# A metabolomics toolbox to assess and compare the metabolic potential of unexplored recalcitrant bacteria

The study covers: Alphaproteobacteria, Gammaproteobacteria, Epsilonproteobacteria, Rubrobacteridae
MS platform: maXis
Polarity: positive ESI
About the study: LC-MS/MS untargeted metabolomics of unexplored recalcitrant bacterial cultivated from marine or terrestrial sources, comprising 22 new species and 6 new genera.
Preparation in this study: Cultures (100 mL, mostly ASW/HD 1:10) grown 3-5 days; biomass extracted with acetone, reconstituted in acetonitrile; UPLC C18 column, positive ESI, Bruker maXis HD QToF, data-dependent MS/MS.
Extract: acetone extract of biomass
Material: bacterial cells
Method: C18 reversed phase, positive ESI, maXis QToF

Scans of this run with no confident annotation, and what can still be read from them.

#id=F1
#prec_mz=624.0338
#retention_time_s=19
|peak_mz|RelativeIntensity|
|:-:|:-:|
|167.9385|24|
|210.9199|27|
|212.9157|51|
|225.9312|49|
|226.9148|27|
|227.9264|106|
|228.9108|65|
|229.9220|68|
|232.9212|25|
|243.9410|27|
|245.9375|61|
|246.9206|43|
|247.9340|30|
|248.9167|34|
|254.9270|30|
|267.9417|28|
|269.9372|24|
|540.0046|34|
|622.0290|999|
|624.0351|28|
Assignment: Likely inorganic or metal-containing ion.

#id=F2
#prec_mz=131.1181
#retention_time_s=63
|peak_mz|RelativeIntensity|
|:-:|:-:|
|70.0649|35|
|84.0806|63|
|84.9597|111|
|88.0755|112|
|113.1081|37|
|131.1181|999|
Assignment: Tentatively 1-Piperazineethanol, OCCN1CCNCC1 (C6H14N2O, [M+H]+). Likely class: Diazinanes.
Peak formulas, by exact mass: 70.0649 = C4H8N+; 84.0806 = C5H10N+; 88.0755 = C4H10NO+; 113.1081 = C6H13N2+; 131.1181 = precursor
Ranked candidates for C6H14N2O [M+H]+: 1-Piperazineethanol, OCCN1CCNCC1, p=68%; none of these, p=32%

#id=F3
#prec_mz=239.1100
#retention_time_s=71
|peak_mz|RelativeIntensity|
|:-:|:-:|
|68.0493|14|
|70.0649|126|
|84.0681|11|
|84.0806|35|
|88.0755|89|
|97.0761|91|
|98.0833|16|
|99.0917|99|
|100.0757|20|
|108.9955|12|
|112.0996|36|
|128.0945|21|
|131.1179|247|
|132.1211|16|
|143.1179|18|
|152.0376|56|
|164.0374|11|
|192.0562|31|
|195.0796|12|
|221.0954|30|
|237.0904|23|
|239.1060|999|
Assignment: By mass alone: 99.0917 C5H11N2+, 97.0761 C5H9N2+, 88.0755 C4H10NO+, 84.0806 C5H10N+, 70.0649 C4H8N+, 68.0493 C4H6N+. Often a marker: 70.0649 (proline immonium); isomers are possible. No formula scored well. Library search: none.

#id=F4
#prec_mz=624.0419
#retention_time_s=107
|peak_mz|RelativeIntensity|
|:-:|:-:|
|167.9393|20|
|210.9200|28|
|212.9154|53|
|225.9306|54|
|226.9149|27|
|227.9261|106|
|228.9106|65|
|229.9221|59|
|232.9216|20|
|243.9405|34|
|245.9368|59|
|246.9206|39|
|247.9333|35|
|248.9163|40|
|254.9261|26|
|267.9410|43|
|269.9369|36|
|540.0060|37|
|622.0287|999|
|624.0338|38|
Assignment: Likely inorganic or metal-containing ion.

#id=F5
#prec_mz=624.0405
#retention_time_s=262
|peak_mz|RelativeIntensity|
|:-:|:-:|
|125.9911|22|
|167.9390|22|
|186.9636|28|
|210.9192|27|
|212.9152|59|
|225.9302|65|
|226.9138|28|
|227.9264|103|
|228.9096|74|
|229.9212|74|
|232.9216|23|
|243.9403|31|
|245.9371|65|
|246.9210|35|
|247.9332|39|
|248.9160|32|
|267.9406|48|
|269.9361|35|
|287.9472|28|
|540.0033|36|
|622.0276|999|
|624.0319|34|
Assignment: Likely inorganic or metal-containing ion.

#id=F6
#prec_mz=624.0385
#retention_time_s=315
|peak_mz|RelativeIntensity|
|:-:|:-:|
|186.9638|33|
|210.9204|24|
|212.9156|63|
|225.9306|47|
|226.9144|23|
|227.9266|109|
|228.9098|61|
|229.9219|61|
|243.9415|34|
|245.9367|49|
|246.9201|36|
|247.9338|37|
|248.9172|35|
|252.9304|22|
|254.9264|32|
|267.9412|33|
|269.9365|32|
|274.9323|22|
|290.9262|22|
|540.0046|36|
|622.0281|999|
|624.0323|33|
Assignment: Likely inorganic or metal-containing ion.

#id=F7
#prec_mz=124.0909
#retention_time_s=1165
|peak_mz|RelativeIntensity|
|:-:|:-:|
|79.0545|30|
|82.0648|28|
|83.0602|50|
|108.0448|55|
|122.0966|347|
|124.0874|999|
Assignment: No formula scored well. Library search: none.

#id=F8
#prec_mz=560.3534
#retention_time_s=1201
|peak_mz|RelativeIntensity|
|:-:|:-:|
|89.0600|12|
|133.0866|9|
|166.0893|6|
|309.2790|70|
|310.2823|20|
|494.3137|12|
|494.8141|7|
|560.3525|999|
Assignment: By mass alone: 133.0866 C6H13O3+, 89.0600 C4H9O2+. Often a marker: 89.0600 (polyethylene glycol unit); isomers are possible. No formula scored well. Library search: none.

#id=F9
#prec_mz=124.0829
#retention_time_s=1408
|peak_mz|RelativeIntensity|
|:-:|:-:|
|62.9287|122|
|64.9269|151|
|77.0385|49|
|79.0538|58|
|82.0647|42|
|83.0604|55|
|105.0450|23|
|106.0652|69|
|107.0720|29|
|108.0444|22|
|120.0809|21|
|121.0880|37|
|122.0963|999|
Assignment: No formula scored well. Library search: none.

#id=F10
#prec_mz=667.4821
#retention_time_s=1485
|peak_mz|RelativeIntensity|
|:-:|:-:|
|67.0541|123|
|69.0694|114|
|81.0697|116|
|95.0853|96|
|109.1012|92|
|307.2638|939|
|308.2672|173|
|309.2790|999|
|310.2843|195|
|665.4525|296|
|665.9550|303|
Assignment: By mass alone: 109.1012 C8H13+, 95.0853 C7H11+, 81.0697 C6H9+, 69.0694 C5H9+, 67.0541 C5H7+. No formula scored well. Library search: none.

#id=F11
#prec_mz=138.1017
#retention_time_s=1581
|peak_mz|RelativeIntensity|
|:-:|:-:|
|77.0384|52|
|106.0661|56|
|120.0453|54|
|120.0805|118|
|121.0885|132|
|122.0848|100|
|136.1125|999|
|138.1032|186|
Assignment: By mass alone: 106.0661 C7H8N+, 77.0384 C6H5+. No formula scored well. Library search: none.

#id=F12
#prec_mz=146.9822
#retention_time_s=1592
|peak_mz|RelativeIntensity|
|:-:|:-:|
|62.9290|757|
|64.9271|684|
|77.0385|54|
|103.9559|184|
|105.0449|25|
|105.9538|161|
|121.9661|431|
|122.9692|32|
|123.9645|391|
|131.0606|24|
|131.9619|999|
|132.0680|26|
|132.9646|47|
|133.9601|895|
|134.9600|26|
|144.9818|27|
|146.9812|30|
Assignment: Likely inorganic or metal-containing ion.

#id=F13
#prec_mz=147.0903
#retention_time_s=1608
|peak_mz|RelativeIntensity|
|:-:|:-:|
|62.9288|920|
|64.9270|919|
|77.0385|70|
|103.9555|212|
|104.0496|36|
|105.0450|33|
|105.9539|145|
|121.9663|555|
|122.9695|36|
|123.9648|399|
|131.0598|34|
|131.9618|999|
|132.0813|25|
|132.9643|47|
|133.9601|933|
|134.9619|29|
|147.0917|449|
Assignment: Likely inorganic or metal-containing ion.

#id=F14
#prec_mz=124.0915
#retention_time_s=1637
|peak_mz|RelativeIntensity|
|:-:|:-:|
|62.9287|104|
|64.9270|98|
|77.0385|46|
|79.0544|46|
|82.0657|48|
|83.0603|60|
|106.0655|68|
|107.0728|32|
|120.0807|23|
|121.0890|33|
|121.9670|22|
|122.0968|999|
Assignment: No formula scored well. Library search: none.

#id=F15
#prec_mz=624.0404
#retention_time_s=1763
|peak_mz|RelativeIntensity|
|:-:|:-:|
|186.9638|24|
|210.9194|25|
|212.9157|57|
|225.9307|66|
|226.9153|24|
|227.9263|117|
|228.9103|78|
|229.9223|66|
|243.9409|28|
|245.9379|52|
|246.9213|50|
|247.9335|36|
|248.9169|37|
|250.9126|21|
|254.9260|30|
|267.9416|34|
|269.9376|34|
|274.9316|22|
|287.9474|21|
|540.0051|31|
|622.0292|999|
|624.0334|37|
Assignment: Likely inorganic or metal-containing ion.
